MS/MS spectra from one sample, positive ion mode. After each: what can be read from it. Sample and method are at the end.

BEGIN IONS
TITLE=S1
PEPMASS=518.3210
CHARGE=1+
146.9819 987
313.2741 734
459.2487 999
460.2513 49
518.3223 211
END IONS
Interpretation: Precursor loses C3H9N to 459.2487. A weak lead: LPC 16:0, C24H50NO7P, [M+Na]+. Retention time: 427 s.

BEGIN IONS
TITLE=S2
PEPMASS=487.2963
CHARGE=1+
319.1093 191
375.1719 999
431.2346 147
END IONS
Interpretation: Precursor loses C4H8 to 431.2346. [M+H]+ of C29H43O4P; best candidate, uncertain: CC(C)(C)c1cc2c(c(C(C)(C)C)c1)OP(=O)(O)Oc1c(cc(C(C)(C)C)cc1C(C)(C)C)C2. Likely class: Organic phosphoric acids and derivatives. Retention time: 354 s.
Candidates for C29H43O4P [M+H]+, with the chance of each: 54% CC(C)(C)c1cc2c(c(C(C)(C)C)c1)OP(=O)(O)Oc1c(cc(C(C)(C)C)cc1C(C)(C)C)C2 | 4% CC(C)(C)c1ccc2c(C(C)(C)C)c1Cc1c(C(C)(C)C)ccc(c1C(C)(C)C)OP(=O)(O)O2 | 4% COP1(=O)Oc2c(cc(C(C)(C)C)cc2C(C)(C)C)-c2cc(C(C)(C)C)cc(C(C)(C)C)c2O1 | 4% CC(C)(C)c1cc2c(c(C(C)(C)C)c1)Cc1c(cc(C(C)(C)C)cc1C(C)(C)C)OP(=O)(O)O2 | 34% something else

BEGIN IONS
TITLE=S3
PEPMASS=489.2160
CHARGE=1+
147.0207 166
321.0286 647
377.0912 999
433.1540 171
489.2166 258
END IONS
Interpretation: Precursor loses C4H8 to 433.1540. Ranked ion formulas (unconfirmed): C23H39O7P2+, score 0.40; C28H35NaO4P+, score 0.08. Retention time: 441 s.

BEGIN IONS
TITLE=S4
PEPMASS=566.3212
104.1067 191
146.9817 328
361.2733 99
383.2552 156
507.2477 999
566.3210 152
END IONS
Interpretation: Precursor loses C3H9N to 507.2477. Likely the lipid LPC 20:4 (C28H50NO7P, [M+Na]+). Retention time: 390 s.

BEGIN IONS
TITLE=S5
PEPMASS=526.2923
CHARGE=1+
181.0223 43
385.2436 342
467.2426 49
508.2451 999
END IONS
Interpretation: The ion is C27H45NO7P+. A better scan would help confirm this. Retention time: 400 s.

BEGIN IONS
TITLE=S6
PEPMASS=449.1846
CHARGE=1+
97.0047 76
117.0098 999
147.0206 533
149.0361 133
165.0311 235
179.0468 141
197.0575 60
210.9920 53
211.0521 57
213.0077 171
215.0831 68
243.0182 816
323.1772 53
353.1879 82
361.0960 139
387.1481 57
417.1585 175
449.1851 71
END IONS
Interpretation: Precursor loses CH4O to 417.1585. Ion formula probably C20H35O7P2+. Retention time: 386 s.

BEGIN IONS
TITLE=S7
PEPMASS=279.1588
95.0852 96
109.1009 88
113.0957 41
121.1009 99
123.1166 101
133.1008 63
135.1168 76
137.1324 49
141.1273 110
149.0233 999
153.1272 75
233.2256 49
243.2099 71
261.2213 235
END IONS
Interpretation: Likely formula C16H22O4 ([M+H]+, ion C16H23O4+). Likely class: Benzene and substituted derivatives. A better scan would help confirm this. Retention time: 356 s.
Candidates for C16H22O4 [M+H]+, with the chance of each: 16% Dibutyl phthalate, CCCCOC(=O)c1ccccc1C(=O)OCCCC | 5% Diisobutyl phthalate, CC(C)COC(=O)c1ccccc1C(=O)OCC(C)C | 4% Octyl hydrogen phthalate, CCCCCCCCOC(=O)c1ccccc1C(=O)O | 75% something else

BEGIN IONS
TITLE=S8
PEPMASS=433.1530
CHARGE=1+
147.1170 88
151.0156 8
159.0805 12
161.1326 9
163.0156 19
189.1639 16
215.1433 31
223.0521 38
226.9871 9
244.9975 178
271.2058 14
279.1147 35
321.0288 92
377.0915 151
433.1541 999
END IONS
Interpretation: Precursor loses C4H8 to 377.0915. By mass alone: 161.1326 C12H17+, 147.1170 C11H15+. Ranked ion formulas (unconfirmed): C19H31O7P2+, score 0.43; C24H27NaO4P+, score 0.13. Retention time: 449 s.

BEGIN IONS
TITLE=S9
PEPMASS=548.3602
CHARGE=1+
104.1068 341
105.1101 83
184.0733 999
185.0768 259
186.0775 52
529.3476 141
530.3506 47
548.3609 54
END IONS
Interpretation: A weak lead: LPC 20:3, C28H52NO7P, [M+H]+. What was isolated is the M+2 isotope of that ion. Retention time: 431 s.

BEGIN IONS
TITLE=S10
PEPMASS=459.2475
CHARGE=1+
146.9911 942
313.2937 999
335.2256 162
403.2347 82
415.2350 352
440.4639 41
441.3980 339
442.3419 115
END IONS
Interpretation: Ion formula probably C21H41NaO7P+. A better scan would help confirm this. Retention time: 454 s.

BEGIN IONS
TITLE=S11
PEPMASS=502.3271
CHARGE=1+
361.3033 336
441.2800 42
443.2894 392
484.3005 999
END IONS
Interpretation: Ion formula probably C26H49NO6P+. A better scan would help confirm this. Retention time: 409 s.

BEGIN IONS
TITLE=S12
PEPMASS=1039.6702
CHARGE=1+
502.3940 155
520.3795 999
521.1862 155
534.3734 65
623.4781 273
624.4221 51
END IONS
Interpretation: Ion formula probably C52H101N2O14P2+. A better scan would help confirm this. Much of the strong signal is not assigned to this ion. Retention time: 405 s.

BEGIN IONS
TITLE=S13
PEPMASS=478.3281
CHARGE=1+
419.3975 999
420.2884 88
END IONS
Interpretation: The ion is C24H49NO6P+. A better scan would help confirm this. Retention time: 445 s.

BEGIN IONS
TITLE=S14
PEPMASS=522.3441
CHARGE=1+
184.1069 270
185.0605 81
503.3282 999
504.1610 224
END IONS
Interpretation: Ion formula probably C26H51NO7P+. What was isolated is the M+2 isotope of that ion. Retention time: 403 s.

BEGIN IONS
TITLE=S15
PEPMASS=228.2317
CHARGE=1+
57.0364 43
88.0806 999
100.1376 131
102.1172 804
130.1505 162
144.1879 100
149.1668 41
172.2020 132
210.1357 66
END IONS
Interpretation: The ion is C14H30NO+. A better scan would help confirm this. Retention time: 447 s.

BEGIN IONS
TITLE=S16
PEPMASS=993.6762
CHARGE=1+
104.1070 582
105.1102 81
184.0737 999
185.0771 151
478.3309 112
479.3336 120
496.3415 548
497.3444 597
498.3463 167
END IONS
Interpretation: Ion formula probably C48H101N2O14P2+. What was isolated is the M+2 isotope of that ion. Retention time: 446 s.

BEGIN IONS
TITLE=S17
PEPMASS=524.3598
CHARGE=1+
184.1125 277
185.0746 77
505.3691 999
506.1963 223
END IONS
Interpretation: Ion formula probably C26H53NO7P+. What was isolated is the M+2 isotope of that ion. Retention time: 459 s.

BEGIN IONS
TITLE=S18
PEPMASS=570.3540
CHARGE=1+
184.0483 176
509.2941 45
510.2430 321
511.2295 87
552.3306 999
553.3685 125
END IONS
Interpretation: The ion is C30H53NO7P+. A better scan would help confirm this. Much of the strong signal is not assigned to this ion. Retention time: 434 s.

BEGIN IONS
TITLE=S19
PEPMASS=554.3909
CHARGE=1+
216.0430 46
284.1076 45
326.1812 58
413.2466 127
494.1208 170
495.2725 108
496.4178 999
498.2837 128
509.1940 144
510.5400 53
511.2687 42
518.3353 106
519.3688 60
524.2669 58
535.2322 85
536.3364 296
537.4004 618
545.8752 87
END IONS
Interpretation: Ion formula probably C26H57N3O7P+. A better scan would help confirm this. Much of the strong signal is not assigned to this ion. Retention time: 435 s.

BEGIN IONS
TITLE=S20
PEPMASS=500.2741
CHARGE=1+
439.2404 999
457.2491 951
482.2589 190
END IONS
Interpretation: The ion is C23H44NNaO7P+. A better scan would help confirm this. Much of the strong signal is not assigned to this ion. Retention time: 418 s.

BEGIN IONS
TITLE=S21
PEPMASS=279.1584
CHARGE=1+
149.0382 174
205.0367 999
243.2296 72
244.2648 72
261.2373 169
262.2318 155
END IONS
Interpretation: Ion formula probably C16H23O4+. Much of the strong signal is not assigned to this ion. Retention time: 448 s.

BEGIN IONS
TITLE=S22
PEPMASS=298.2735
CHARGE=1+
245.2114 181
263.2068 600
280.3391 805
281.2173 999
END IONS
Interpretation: Ion formula probably C18H36NO2+. Much of the strong signal is not assigned to this ion. Retention time: 398 s.

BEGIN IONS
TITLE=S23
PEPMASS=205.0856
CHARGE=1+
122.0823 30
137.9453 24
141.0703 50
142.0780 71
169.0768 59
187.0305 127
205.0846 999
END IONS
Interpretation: Precursor loses CH2O2 + H2O to 141.0703. Ion formula probably C12H13O3+. A better scan would help confirm this. Retention time: 452 s.

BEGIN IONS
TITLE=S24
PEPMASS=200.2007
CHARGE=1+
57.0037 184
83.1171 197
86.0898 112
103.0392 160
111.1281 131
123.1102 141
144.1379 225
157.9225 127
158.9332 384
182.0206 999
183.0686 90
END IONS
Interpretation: Precursor loses C4H8 to 144.1379. Ion formula probably C12H26NO+. A better scan would help confirm this. Retention time: 368 s.

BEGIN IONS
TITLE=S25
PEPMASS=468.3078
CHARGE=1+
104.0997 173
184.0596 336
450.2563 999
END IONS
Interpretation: The ion is C22H47NO7P+. A better scan would help confirm this. Much of the strong signal is not assigned to this ion. Retention time: 369 s.

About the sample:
Source: Homo sapiens
Study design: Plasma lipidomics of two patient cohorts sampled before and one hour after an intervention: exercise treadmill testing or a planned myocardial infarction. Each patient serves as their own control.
Extract: modified Folch chloroform/methanol
Material: plasma
Method: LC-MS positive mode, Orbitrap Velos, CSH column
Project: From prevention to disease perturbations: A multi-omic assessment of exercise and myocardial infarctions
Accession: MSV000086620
